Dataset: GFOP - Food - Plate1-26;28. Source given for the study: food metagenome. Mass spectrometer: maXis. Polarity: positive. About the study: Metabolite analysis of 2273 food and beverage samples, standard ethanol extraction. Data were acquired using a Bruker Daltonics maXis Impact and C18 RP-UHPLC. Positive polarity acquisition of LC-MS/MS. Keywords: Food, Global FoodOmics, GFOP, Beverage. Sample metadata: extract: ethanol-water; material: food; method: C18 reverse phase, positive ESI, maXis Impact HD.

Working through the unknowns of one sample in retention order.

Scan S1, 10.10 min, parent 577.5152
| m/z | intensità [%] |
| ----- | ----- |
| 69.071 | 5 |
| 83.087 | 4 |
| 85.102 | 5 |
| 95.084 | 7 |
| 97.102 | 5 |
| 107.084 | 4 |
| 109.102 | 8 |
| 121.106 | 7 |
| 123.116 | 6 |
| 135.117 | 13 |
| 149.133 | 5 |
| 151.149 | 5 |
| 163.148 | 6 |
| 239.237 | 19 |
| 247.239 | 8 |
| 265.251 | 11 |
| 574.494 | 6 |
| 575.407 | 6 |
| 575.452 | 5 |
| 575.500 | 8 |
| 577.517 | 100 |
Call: Tentative composition C37H69O4+.
Peak assignments: 69.071 C5H9+ | 83.087 C6H11+ | 85.102 C6H13+ | 95.084 C7H11+ | 97.102 C7H13+ | 107.084 C8H11+ | 109.102 C8H13+ | 123.116 C9H15+ | 135.117 C10H15+ | 149.133 C11H17+ | 151.149 C11H19+ | 163.148 C12H19+ | 239.237 C16H31O+ | 265.251 C18H33O+ | 577.517 precursor

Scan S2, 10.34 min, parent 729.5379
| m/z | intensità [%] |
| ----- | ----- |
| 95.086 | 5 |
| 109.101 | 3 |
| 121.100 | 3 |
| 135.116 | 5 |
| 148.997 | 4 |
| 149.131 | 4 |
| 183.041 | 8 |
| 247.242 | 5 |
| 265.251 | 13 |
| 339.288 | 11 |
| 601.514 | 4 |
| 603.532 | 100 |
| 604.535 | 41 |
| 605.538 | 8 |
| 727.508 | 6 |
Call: Ion C41H78O8P+, likely [M+H]+ of C41H77O8P; structure open. Class: Glycerophospholipids.
Possible structures for C41H77O8P [M+H]+ (probability): 0.30 CCCCCCCCC=CCCCCCCCC(=O)OCC(COP(=O)(O)OCC)OC(=O)CCCCCCCC=CCCCCCCCC | 0.07 CCCCCCCCC=CCCCCCCCC(=O)OCC(COP(=O)(OC)OC)OC(=O)CCCCCCCC=CCCCCCCCC | 0.05 CCCCCCCC=CCCCCCCCC(=O)OCC(COP(=O)(O)OCC)OC(=O)CCCCCCCC=CCCCCCCCCC | 0.58 something else
Peak assignments: 95.086 C7H11+ | 135.116 C10H15+ | 183.041 C5H12O5P+ | 247.242 C18H31+ | 265.251 C18H33O+ | 339.288 C21H39O3+

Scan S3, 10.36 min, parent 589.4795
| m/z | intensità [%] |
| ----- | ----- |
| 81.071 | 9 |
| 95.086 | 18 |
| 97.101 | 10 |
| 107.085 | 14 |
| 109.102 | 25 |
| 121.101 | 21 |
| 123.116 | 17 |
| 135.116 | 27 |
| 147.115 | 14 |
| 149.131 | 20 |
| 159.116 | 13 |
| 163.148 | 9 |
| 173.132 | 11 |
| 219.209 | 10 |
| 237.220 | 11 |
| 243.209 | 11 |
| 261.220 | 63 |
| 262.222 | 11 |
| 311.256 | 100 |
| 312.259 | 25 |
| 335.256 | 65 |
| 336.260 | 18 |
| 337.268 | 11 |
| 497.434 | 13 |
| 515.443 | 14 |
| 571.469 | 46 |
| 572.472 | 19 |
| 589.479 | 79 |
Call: Ion C37H65O5+, likely [M+H]+ of C37H64O5; structure open. This scan alone may not settle the call.
Peak assignments: 81.071 C6H9+ | 95.086 C7H11+ | 97.101 C7H13+ | 107.085 C8H11+ | 109.102 C8H13+ | 121.101 C9H13+ | 123.116 C9H15+ | 135.116 C10H15+ | 147.115 C11H15+ | 149.131 C11H17+ | 159.116 C12H15+ | 163.148 C12H19+ | 173.132 C13H17+ | 219.209 C16H27+ | 237.220 C16H29O+ | 243.209 C18H27+ | 261.220 C18H29O+ | 311.256 C19H35O3+ | 335.256 C21H35O3+ | 497.434 C34H57O2+ (loss of C3H8O3) | 515.443 C34H59O3+ (loss of C3H6O2) | 571.469 C37H63O4+ (loss of H2O) | 589.479 precursor

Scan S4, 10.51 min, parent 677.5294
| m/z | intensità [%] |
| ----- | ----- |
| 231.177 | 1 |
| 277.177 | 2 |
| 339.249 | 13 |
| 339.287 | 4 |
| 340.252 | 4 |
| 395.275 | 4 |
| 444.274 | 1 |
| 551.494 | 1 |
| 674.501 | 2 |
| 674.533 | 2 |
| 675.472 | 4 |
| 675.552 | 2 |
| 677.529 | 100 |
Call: Tentative composition C39H74NaO7+.
Peak assignments: 339.249 C18H36NaO4+ | 677.529 precursor

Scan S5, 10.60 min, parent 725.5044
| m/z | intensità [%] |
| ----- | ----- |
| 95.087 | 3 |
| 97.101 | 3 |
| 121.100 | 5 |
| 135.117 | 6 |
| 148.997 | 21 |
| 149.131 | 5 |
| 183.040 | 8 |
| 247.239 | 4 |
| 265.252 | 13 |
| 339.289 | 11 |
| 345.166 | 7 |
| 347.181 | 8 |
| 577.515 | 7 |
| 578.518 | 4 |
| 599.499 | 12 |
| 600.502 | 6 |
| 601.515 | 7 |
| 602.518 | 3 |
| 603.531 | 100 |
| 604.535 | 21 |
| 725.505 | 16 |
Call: Ion C41H74O8P+, likely [M+H]+ of C41H73O8P; structure open. This scan alone may not settle the call.
Possible structures for C41H73O8P [M+H]+ (probability): 0.30 CCCCCC=CCC=CCCCCCCCC(=O)OCC(COP(=O)(O)OCC)OC(=O)CCCCCCCC=CCC=CCCCCC | 0.06 CCC=CCC=CCC=CCCCCCCCCCC(=O)OC(COC(=O)CCCCCCCC=CCCCCCC)COP(=O)(O)OCC | 0.64 something else
Peak assignments: 121.100 C9H13+ | 135.117 C10H15+ | 149.131 C11H17+ | 183.040 C5H12O5P+ | 265.252 C18H33O+ | 339.289 C21H39O3+ | 725.505 precursor

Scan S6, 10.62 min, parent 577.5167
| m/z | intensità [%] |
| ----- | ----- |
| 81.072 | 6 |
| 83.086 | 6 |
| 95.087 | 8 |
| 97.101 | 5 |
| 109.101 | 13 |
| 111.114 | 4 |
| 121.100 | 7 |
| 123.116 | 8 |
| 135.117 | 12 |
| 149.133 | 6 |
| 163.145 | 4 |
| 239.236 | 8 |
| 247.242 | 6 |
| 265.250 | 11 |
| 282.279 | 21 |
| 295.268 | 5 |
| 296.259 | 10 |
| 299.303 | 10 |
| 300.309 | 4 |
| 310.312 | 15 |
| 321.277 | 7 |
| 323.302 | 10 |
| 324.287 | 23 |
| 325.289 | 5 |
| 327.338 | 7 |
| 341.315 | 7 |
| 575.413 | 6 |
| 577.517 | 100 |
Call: Composition C37H69O4+; not identified further. This scan alone may not settle the call.

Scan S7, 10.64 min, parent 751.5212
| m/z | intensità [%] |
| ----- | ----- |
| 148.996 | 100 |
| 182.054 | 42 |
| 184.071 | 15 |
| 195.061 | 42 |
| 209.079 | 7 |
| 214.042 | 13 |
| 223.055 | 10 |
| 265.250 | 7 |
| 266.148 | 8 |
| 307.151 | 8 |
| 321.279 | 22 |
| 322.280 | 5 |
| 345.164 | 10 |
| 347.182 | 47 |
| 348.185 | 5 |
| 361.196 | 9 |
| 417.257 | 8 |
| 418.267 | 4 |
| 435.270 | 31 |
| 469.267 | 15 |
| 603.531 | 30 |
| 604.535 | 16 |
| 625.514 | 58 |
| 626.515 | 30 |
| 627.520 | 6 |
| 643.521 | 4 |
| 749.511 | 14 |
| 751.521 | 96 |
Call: Ion C41H77NaO8P+, likely [M+Na]+ of C41H77O8P; structure open.
Possible structures for C41H77O8P [M+Na]+ (probability): 0.12 CCCCCCCCC=CCCCCCCCC(=O)OCC(COP(=O)(O)OCC)OC(=O)CCCCCCCC=CCCCCCCCC | 0.05 CCCCCCCCC=CCCCCCCCC(=O)OCC(COP(=O)(OC)OC)OC(=O)CCCCCCCC=CCCCCCCCC | 0.83 something else
Peak assignments: 148.996 C2H7NaO4P+ | 195.061 C8H12NaO4+ | 751.521 precursor

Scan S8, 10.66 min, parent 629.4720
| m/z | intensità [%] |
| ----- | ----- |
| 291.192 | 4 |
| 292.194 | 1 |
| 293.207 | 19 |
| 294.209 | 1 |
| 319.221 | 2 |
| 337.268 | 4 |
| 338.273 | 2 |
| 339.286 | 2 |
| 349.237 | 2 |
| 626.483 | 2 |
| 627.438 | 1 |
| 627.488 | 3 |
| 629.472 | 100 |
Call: Tentative composition C37H66NaO6+.
Peak assignments: 291.192 C16H28NaO3+ | 293.207 C16H30NaO3+ | 337.268 C19H38NaO3+ | 629.472 precursor

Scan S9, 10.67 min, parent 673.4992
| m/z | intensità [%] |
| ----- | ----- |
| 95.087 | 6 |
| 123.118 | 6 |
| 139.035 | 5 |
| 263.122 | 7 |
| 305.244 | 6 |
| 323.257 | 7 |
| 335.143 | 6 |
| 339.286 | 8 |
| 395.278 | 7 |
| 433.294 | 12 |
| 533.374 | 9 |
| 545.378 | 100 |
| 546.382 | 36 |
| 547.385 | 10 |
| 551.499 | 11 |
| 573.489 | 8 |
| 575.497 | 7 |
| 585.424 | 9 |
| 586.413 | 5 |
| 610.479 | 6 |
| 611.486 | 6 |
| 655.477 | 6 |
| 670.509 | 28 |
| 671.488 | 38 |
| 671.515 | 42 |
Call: Tentative composition C39H70NaO7+. This scan alone may not settle the call.

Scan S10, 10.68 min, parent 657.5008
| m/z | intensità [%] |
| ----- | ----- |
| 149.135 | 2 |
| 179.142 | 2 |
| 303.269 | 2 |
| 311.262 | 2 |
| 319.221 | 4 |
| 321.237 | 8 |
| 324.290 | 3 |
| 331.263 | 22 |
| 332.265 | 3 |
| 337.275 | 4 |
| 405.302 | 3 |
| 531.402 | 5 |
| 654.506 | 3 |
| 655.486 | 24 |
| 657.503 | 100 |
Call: Tentative composition C39H70NaO6+. This scan alone may not settle the call.
Peak assignments: 303.269 C21H35O+ | 319.221 C18H32NaO3+ | 321.237 C18H34NaO3+ | 405.302 C25H41O4+ | 657.503 precursor

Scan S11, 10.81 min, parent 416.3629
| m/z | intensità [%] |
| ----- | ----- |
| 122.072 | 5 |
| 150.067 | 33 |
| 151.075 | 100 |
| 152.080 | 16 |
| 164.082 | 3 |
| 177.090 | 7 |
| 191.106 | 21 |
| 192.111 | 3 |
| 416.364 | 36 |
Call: Ranked ion formulas (unconfirmed): C26H46N3O+, score 0.13.

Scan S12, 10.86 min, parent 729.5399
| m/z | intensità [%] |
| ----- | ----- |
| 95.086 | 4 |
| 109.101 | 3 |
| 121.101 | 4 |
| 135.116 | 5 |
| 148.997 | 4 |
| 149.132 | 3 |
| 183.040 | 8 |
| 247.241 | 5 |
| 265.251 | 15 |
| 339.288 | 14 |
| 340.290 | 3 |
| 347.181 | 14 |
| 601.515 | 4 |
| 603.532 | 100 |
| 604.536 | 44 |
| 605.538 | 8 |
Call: Ion C41H78O8P+, likely [M+H]+ of C41H77O8P; structure open.
Possible structures for C41H77O8P [M+H]+ (probability): 0.30 CCCCCCCCC=CCCCCCCCC(=O)OCC(COP(=O)(O)OCC)OC(=O)CCCCCCCC=CCCCCCCCC | 0.07 CCCCCCCCC=CCCCCCCCC(=O)OCC(COP(=O)(OC)OC)OC(=O)CCCCCCCC=CCCCCCCCC | 0.05 CCCCCCCC=CCCCCCCCC(=O)OCC(COP(=O)(O)OCC)OC(=O)CCCCCCCC=CCCCCCCCCC | 0.58 something else
Peak assignments: 121.101 C9H13+ | 135.116 C10H15+ | 183.040 C5H12O5P+ | 247.241 C18H31+ | 265.251 C18H33O+ | 339.288 C21H39O3+

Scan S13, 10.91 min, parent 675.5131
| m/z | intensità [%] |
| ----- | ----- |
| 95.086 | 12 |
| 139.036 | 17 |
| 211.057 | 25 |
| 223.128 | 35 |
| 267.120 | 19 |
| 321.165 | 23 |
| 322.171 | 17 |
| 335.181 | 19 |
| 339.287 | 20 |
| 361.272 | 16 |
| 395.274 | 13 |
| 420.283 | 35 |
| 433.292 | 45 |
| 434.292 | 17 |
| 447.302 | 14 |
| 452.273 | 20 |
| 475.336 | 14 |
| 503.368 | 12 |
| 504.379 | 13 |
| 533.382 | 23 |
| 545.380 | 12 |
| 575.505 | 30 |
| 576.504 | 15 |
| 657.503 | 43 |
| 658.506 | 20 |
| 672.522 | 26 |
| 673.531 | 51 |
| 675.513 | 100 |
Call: Tentative composition C39H72NaO7+. This scan alone may not settle the call.
Peak assignments: 95.086 C7H11+ | 139.036 C5H8NaO3+ | 211.057 C8H12NaO5+ | 395.274 C21H40NaO5+ | 433.292 C24H42NaO5+ | 475.336 C27H48NaO5+ | 503.368 C29H52NaO5+ | 533.382 C30H54NaO6+ | 545.380 C31H54NaO6+ | 657.503 C39H70NaO6+ (loss of H2O) | 675.513 precursor

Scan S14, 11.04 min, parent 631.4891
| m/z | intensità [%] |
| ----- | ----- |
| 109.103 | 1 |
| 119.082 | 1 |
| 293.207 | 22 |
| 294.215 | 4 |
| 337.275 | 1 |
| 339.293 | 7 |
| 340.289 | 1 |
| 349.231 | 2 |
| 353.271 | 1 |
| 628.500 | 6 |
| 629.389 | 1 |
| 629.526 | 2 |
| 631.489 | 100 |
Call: Ion C37H68NaO6+, likely [M+Na]+ of C37H68O6; structure open. This scan alone may not settle the call.
Peak assignments: 109.103 C8H13+ | 293.207 C16H30NaO3+ | 337.275 C21H37O3+ | 353.271 C21H37O4+ | 631.489 precursor

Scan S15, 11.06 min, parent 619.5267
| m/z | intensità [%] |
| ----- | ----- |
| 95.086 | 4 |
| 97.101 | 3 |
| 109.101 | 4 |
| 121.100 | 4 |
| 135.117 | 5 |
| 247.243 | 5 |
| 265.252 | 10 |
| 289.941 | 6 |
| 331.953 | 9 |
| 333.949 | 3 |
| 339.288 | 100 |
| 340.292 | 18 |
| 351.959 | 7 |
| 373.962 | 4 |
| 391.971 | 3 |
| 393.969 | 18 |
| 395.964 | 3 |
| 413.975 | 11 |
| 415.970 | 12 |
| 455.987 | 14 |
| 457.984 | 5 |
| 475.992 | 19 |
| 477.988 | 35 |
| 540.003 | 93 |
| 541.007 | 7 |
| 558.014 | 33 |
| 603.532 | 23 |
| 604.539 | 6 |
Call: Tentative composition C39H71O5+.

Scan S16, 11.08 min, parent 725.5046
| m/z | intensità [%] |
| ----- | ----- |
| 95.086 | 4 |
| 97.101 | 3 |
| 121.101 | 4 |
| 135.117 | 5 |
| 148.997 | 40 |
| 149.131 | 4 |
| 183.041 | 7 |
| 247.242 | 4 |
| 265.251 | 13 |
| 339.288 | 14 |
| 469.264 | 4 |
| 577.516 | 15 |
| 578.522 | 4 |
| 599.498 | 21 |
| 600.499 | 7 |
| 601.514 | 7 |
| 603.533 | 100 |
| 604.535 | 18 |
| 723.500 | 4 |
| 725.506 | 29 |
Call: Ion C41H74O8P+, likely [M+H]+ of C41H73O8P; structure open. This scan alone may not settle the call.
Possible structures for C41H73O8P [M+H]+ (probability): 0.30 CCCCCC=CCC=CCCCCCCCC(=O)OCC(COP(=O)(O)OCC)OC(=O)CCCCCCCC=CCC=CCCCCC | 0.07 CCC=CCC=CCC=CCCCCCCCCCC(=O)OC(COC(=O)CCCCCCCC=CCCCCCC)COP(=O)(O)OCC | 0.63 something else
Peak assignments: 121.101 C9H13+ | 135.117 C10H15+ | 183.041 C5H12O5P+ | 265.251 C18H33O+ | 339.288 C21H39O3+

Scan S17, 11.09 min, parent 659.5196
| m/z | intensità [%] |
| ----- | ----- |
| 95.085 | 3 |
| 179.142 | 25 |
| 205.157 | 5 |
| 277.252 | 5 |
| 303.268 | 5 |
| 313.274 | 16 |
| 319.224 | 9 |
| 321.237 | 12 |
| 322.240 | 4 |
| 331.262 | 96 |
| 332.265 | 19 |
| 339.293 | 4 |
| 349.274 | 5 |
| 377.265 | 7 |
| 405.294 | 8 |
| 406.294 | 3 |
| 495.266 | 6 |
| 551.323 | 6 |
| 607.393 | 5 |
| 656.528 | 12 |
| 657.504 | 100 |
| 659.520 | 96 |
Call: Composition C39H72NaO6+; not identified further. This scan alone may not settle the call.

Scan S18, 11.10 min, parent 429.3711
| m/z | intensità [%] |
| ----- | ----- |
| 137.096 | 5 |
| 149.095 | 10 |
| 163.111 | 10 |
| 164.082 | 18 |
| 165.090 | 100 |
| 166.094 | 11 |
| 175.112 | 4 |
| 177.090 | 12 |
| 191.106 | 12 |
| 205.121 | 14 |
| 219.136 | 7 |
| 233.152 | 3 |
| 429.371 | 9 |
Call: Ion C29H49O2+, likely [M+H]+ of C29H48O2; structure open.
Possible structures for C29H48O2 [M+H]+ (probability): 0.30 C=C(C)CCCC(C)CCCC(C)CCCC1(C)CCc2c(C)c(O)c(C)c(C)c2O1 | 0.03 C=C(C)C(CCC(C)CCCC(C)C)CCC1(C)CCc2c(C)c(O)c(C)c(C)c2O1 | 0.67 something else
Peak assignments: 137.096 C9H13O+ | 149.095 C10H13O+ | 163.111 C11H15O+ | 165.090 C10H13O2+ | 177.090 C11H13O2+ | 191.106 C12H15O2+ | 205.121 C13H17O2+ | 219.136 C14H19O2+ | 429.371 precursor

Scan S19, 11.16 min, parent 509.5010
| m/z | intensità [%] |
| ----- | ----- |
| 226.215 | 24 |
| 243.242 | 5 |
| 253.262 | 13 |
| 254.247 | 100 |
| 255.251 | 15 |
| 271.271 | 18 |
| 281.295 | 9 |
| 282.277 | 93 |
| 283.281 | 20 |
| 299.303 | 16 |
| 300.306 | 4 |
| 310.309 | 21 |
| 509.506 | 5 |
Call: Tentatively N-[2-(tetradecanoylamino)ethyl]hexadecanamide, CCCCCCCCCCCCCCCC(=O)NCCNC(=O)CCCCCCCCCCCCC or a related isomer (C32H64N2O2, [M+H]+). Class: Fatty Acyls.
Possible structures for C32H64N2O2 [M+H]+ (probability): 0.50 N-[2-(tetradecanoylamino)ethyl]hexadecanamide, CCCCCCCCCCCCCCCC(=O)NCCNC(=O)CCCCCCCCCCCCC | 0.50 something else
Peak assignments: 226.215 C14H28NO+ | 243.242 C14H31N2O+ | 253.262 C16H33N2+ | 254.247 C16H32NO+ | 281.295 C18H37N2+ | 282.277 C18H36NO+ | 299.303 C18H39N2O+ | 310.309 C20H40NO+ | 509.506 precursor
